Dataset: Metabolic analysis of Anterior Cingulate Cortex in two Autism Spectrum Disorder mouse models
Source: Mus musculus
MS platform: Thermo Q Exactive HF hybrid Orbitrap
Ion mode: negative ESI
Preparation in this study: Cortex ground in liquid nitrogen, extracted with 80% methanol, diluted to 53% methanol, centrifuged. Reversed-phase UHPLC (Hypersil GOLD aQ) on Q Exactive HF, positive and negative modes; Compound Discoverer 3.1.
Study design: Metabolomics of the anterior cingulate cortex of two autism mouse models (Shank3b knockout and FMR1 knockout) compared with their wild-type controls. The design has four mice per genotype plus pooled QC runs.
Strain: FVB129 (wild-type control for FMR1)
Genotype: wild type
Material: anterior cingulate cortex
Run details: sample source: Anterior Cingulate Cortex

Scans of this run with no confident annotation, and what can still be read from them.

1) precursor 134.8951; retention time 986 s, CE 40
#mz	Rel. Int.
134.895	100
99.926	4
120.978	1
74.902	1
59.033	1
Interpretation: Likely inorganic or metal-containing ion.

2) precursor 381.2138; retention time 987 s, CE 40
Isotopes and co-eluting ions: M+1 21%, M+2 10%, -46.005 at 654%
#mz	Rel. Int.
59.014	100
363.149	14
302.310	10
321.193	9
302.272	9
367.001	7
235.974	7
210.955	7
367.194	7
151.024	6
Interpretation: Candidate ion formulas, none certain: C17H33O9- (score 0.24, explains 29%).

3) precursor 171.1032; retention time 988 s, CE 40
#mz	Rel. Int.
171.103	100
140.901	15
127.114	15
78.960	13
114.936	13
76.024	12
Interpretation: Best ion formula, uncertain: C9H15O3-. The spectrum may be mixed.

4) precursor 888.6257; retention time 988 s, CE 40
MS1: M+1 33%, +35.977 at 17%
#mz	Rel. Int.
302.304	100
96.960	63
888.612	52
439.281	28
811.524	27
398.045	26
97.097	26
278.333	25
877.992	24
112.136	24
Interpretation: Best ion formula, uncertain: C48H90NO11S-.

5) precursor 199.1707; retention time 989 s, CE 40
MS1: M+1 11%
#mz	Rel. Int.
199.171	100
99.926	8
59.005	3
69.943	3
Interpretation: The ion is C12H23O2-.

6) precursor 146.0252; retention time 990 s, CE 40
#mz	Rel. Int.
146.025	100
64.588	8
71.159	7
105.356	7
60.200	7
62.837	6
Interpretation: The ion is C8H4NO2-. This scan alone may not settle the call.

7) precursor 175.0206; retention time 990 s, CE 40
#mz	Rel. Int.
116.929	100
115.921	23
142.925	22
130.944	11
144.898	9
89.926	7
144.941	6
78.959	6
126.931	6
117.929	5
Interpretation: Likely inorganic or metal-containing ion. The spectrum may be mixed.

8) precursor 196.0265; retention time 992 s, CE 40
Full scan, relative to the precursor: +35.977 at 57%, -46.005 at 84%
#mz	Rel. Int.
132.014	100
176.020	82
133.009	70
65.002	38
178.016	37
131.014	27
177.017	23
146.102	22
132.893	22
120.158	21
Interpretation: Mass differences fit H2O to 178.016, HF to 176.020.

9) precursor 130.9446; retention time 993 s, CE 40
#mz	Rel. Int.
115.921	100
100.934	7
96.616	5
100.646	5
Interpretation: Likely inorganic or metal-containing ion.

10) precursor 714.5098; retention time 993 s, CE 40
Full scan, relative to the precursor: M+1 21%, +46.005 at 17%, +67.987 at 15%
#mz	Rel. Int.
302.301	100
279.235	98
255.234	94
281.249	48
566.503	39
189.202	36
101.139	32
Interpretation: The ion is C39H73NO8P-. Class: Glycerophospholipids.
Assigned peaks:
  281.249 = C18H33O2-
  255.234 = C16H31O2-

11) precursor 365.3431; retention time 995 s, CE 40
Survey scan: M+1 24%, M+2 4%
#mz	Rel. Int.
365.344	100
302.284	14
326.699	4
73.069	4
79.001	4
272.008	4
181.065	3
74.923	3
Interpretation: Best ion formula, uncertain: C24H45O2-.

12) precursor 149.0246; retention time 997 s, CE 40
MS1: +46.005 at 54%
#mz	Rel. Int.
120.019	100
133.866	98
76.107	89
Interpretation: Best ion formula, uncertain: C8H5O3-.

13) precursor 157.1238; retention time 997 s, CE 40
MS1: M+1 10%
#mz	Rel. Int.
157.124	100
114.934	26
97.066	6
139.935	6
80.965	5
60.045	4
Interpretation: Best ion formula, uncertain: C9H17O2-.

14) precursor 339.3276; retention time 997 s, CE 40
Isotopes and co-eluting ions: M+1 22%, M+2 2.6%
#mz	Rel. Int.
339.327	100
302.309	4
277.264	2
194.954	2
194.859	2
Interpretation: Best ion formula, uncertain: C22H43O2-.

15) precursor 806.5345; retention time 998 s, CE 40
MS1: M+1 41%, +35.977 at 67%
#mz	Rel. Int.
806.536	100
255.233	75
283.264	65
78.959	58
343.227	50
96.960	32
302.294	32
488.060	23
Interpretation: Probably PE 40:6;O, C45H78NO9P, as [M-H]-.
Assigned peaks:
  806.536 = C45H77NO9P- precursor
  343.227 = C15H36O6P-
  283.264 = C18H35O2-
  255.233 = C16H31O2-
  78.959 = O3P-

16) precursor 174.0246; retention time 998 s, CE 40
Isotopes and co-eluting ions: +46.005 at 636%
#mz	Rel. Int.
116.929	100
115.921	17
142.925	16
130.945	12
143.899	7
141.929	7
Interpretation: Likely inorganic or metal-containing ion.

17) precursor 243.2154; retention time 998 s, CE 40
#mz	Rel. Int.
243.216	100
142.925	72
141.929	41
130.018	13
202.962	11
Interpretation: Best ion formula, uncertain: C15H29O2-. The selected precursor is its M+2 isotope peak. The spectrum may be mixed.

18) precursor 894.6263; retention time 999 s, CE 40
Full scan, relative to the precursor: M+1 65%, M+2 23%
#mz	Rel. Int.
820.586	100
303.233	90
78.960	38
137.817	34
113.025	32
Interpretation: Best ion formula, uncertain: C50H89NO10P-. Class: Glycerophospholipids.
Assigned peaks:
  303.233 = C20H31O2-
  113.025 = C5H5O3-
  78.960 = O3P-

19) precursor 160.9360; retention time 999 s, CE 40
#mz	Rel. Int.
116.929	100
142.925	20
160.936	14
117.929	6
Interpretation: Likely inorganic or metal-containing ion.

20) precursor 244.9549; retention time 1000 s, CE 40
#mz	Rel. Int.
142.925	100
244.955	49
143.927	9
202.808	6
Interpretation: Likely inorganic or metal-containing ion. This scan alone may not settle the call.

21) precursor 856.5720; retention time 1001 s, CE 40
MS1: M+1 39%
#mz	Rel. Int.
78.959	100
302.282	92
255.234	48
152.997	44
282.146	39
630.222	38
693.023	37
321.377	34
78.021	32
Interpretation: Best ion formula, uncertain: C46H83NO11P-. This scan alone may not settle the call.

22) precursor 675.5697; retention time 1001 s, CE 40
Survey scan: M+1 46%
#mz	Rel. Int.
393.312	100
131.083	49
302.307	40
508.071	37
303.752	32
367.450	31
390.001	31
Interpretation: Best ion formula, uncertain: C41H75N2O5-. This scan alone may not settle the call.

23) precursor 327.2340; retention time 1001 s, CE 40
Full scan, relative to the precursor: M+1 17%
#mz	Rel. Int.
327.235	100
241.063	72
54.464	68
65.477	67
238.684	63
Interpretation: Best ion formula, uncertain: C22H31O2-. This scan alone may not settle the call. Some main peaks are unassigned, so the spectrum may be mixed.

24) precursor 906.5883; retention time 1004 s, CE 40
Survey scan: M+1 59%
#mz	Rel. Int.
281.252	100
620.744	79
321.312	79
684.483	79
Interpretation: Best ion formula, uncertain: C50H85NO11P-. Some main peaks are unassigned, so the spectrum may be mixed.

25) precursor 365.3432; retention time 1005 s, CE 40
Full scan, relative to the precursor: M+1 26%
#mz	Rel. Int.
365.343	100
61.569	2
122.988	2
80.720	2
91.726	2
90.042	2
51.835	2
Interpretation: The ion is C24H45O2-. This scan alone may not settle the call.

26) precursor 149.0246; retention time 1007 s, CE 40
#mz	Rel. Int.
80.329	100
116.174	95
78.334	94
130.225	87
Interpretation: Best ion formula, uncertain: C8H5O3-. This scan alone may not settle the call. Some main peaks are unassigned, so the spectrum may be mixed.

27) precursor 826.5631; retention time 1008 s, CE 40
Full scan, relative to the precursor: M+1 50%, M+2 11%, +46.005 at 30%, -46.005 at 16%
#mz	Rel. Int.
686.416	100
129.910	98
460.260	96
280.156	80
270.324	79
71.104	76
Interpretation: Best ion formula, uncertain: C45H81NO10P-.

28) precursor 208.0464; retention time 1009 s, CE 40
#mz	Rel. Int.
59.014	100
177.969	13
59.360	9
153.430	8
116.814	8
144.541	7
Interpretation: Best ion formula, uncertain: C6H10NO7-. This scan alone may not settle the call.
Assigned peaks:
  59.014 = C2H3O2-

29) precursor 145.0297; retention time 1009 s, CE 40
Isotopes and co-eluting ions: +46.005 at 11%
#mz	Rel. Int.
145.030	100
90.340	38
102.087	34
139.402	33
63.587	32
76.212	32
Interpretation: The ion is C9H5O2-. This scan alone may not settle the call. Some main peaks are unassigned, so the spectrum may be mixed.

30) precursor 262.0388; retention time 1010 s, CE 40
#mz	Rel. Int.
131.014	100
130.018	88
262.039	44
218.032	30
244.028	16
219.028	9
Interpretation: Likely metal adduct ion.

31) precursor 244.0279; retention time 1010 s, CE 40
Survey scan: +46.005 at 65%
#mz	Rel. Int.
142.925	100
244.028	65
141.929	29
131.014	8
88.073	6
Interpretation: Likely inorganic or metal-containing ion.

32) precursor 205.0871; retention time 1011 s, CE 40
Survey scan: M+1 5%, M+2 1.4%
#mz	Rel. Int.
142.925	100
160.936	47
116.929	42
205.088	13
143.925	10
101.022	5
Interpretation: Likely inorganic or metal-containing ion.

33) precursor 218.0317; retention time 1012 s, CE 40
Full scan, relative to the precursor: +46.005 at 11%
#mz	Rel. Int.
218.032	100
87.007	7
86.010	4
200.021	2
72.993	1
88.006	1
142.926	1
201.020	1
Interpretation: Mass differences fit H2O to 200.021.

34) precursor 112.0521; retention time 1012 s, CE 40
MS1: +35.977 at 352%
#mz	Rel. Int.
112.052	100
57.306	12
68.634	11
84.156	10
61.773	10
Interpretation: Best ion formula, uncertain: C4H6N3O-. This scan alone may not settle the call.
